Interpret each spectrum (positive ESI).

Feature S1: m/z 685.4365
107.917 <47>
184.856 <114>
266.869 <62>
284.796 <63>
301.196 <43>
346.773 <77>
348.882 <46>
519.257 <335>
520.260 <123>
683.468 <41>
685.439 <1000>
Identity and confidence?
The ion is C42H63NaO4P+. Another ion of the same compound would help confirm this. RT = 6.3 min

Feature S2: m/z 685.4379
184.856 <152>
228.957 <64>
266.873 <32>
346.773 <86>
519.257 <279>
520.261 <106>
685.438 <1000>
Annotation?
The ion is C42H63NaO4P+. Another ion of the same compound would help confirm this. RT = 6.4 min

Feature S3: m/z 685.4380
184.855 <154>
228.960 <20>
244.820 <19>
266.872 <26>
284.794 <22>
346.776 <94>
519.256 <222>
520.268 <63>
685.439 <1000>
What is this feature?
Ion formula probably C42H63NaO4P+. Another ion of the same compound would help confirm this. RT = 6.5 min

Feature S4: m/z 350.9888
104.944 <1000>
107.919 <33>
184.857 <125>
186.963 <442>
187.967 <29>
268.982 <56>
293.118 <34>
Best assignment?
Likely inorganic or metal-containing ion. Estimated probability 0.80. RT = 5.8 min

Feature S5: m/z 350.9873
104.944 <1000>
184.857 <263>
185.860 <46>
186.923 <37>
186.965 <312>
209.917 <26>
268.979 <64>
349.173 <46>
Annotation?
Likely inorganic or metal-containing ion. Estimated probability 0.80. RT = 6.1 min

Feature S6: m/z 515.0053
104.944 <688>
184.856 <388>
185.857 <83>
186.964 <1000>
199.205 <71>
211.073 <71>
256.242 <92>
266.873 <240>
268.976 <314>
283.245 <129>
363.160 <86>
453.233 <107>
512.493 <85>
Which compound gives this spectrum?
Likely inorganic or metal-containing ion. Estimated probability 0.80. RT = 6.1 min

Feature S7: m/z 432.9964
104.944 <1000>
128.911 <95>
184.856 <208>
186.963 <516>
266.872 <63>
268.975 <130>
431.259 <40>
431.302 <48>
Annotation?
Likely inorganic or metal-containing ion. Estimated probability 0.80. RT = 5.9 min

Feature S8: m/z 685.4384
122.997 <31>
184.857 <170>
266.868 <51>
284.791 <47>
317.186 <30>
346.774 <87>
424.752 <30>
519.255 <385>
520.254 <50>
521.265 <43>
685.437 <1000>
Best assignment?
The ion is C42H63NaO4P+. Another ion of the same compound would help confirm this. RT = 6.3 min

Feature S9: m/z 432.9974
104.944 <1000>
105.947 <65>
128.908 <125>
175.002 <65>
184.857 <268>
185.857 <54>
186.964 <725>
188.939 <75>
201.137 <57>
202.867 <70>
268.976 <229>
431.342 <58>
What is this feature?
Likely inorganic or metal-containing ion. Estimated probability 0.80. RT = 6.0 min

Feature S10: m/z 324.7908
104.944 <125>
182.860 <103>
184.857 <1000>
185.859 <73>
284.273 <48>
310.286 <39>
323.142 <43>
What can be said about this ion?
Likely inorganic or metal-containing ion. Estimated probability 0.80. RT = 6.4 min

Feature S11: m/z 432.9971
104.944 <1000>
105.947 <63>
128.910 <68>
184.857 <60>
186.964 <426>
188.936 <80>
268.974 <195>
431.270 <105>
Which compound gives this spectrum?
Likely inorganic or metal-containing ion. Estimated probability 0.80. RT = 5.7 min

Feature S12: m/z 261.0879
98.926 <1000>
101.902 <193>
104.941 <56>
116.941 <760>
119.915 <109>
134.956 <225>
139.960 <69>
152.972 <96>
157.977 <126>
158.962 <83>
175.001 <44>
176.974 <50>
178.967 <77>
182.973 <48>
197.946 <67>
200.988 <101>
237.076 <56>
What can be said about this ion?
Likely inorganic or metal-containing ion. Estimated probability 0.80. RT = 3.9 min

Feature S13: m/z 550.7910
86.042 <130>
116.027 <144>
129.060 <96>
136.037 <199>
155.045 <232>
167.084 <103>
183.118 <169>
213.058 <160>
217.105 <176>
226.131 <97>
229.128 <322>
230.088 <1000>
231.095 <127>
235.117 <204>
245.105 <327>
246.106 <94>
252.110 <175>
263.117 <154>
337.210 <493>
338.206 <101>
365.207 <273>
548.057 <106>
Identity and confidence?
No formula scored well. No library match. RT = 3.3 min

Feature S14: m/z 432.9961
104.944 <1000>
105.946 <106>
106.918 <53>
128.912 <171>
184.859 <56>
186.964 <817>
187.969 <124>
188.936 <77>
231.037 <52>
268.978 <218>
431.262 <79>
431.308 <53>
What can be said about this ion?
Likely inorganic or metal-containing ion. Estimated probability 0.80. RT = 5.8 min

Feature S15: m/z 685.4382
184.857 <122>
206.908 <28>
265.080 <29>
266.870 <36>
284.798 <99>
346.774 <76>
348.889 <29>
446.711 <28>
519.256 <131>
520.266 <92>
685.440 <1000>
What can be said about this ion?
Ion formula probably C42H63NaO4P+. Another ion of the same compound would help confirm this. RT = 6.4 min

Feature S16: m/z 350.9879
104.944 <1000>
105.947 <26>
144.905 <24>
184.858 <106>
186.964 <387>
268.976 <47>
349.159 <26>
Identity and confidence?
Likely inorganic or metal-containing ion. Estimated probability 0.80. RT = 5.9 min

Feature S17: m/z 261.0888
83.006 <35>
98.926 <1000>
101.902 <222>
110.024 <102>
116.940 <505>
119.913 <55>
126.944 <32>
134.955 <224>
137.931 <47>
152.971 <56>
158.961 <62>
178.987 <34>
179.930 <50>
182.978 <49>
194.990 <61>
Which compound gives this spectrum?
Likely inorganic or metal-containing ion. Estimated probability 0.80. RT = 3.8 min

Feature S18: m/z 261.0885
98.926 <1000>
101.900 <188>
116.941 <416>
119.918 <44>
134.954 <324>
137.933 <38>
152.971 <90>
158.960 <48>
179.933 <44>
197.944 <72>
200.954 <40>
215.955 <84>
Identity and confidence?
Likely inorganic or metal-containing ion. Estimated probability 0.80. RT = 3.9 min

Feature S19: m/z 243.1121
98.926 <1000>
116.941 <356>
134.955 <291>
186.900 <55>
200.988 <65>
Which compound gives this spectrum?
Likely inorganic or metal-containing ion. A better scan would help confirm this. Estimated probability 0.78. RT = 4.9 min

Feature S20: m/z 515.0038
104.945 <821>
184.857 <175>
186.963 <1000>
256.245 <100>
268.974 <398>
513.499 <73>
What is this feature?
Likely inorganic or metal-containing ion. Estimated probability 0.80. RT = 5.9 min

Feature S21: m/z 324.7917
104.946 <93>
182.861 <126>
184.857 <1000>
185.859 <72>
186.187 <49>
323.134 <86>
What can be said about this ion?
Likely inorganic or metal-containing ion. Estimated probability 0.80. RT = 6.8 min

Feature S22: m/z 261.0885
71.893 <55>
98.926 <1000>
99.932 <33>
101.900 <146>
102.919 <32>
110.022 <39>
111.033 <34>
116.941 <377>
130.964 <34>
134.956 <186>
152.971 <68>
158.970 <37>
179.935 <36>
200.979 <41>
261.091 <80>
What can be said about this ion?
Likely inorganic or metal-containing ion. Estimated probability 0.80. RT = 3.8 min

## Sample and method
Organism: Bacteroides thetaiotaomicron
MS platform: impact HD
Study design: Human gut bacteria were grown anaerobically in diluted BHI supplemented with coffee extract or a chemical mixture to study microbial biotransformation. Cultures of four species are compared with uninoculated medium controls and unsupplemented cultures.
Preparation in this study: Cultures in diluted BHI, anaerobic, 48 h; extracted with 50% methanol-water; UltiMate 3000 UPLC, Kinetex C18 column (50x2.1 mm, 1.7 um), Maxis Impact Q-TOF, ESI positive mode.
Run details: treatment: chemical mixture; time: 48 h; strain: VPI-5482; setting: anaerobic; medium: diluted BHI; extract: 50% methanol-water
Dataset: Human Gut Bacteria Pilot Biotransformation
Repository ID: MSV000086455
